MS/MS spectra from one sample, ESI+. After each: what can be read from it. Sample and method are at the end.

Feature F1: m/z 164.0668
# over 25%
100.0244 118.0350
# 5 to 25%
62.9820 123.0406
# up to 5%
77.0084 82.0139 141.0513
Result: Reads as magnesium adduct ion (MgC6H10N3O+). (p = 0.56). Elutes at 12.4 min.

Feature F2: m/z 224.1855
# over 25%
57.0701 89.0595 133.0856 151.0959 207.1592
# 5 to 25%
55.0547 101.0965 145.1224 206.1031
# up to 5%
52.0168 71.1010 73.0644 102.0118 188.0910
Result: No confident formula. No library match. Elutes at 12.3 min.

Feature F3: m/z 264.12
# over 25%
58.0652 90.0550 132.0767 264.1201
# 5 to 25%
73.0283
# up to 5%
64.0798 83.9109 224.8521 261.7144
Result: Fragments with one fitting formula: 90.0550 C3H8NO2+, 73.0283 C3H5O2+, 58.0652 C3H8N+. No confident formula. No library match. Elutes at 12.3 min.

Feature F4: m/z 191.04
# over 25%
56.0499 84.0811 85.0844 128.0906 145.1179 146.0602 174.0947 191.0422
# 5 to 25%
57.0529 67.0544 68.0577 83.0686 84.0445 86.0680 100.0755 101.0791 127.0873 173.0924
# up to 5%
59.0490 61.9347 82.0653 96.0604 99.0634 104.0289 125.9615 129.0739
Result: No confident formula. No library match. Elutes at 12.3 min.

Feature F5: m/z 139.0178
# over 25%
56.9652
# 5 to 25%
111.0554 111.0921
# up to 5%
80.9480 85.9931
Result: Reads as inorganic or metal-containing ion. (p = 0.65). Elutes at 12.3 min.

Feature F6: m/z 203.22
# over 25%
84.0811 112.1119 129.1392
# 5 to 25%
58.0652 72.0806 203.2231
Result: No confident formula. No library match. Elutes at 12.4 min.

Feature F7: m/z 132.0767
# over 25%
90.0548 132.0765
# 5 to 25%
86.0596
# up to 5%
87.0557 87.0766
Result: Fragments with one fitting formula: 90.0548 C3H8NO2+, 86.0596 C4H8NO+. No confident formula. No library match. Elutes at 12.4 min.

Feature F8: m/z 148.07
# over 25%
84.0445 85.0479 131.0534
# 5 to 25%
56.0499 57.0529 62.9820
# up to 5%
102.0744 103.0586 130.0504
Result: No confident formula. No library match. Elutes at 12.3 min.

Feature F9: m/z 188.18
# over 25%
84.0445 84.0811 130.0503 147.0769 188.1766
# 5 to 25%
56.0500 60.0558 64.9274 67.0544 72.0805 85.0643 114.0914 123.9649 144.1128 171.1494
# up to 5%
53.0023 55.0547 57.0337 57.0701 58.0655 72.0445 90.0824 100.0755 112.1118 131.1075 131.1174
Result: No confident formula. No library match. Elutes at 12.3 min.

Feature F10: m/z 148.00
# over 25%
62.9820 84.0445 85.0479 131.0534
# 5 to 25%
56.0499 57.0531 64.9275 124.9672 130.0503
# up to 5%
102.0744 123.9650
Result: Reads as inorganic or metal-containing ion. A better scan would help confirm this. (p = 0.78). Elutes at 12.3 min.

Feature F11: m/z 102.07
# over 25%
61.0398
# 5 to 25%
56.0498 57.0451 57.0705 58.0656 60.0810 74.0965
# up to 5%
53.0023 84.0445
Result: No confident formula. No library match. Elutes at 12.3 min.

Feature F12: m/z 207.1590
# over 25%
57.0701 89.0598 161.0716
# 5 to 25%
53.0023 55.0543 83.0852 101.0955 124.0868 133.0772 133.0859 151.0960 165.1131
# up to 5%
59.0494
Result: Fragments with one fitting formula: 165.1131 C8H13N4+, 133.0859 C6H13O3+, 124.0868 C6H10N3+, 89.0598 C4H9O2+, 57.0701 C4H9+. Commonly read as 89.0598 (polyethylene glycol unit), though other structures fit. No confident formula. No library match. Elutes at 12.3 min.

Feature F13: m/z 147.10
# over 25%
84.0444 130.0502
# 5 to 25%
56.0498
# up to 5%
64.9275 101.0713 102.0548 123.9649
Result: No confident formula. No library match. Elutes at 12.4 min.

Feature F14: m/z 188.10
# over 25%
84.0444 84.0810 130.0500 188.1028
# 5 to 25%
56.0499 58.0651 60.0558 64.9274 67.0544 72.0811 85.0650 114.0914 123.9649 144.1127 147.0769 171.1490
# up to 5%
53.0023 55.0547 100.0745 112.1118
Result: Fragments with one fitting formula: 58.0651 C3H8N+. No confident formula. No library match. Elutes at 12.3 min.

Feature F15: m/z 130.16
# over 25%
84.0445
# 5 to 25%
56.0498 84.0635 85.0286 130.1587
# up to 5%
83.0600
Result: No confident formula. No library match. Elutes at 12.4 min.

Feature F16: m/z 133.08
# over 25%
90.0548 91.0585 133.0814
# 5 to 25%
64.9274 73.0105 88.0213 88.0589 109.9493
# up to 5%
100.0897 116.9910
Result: Ion formula C4H10N3O2+; adduct and structure open. What was isolated is the M+1 isotope of that ion. Elutes at 12.3 min.

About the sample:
Source: Homo sapiens
MS platform: Q Exactive
Study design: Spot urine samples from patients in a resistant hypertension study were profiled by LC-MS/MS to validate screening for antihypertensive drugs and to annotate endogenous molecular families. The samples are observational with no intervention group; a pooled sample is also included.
Clinical group: resistant hypertension patients
Extract: chloroform/methanol/water (1:3:1)
Smoking: ExSmoker
Method: pHILIC, Q Exactive, positive mode MS/MS
Material: urine
Title: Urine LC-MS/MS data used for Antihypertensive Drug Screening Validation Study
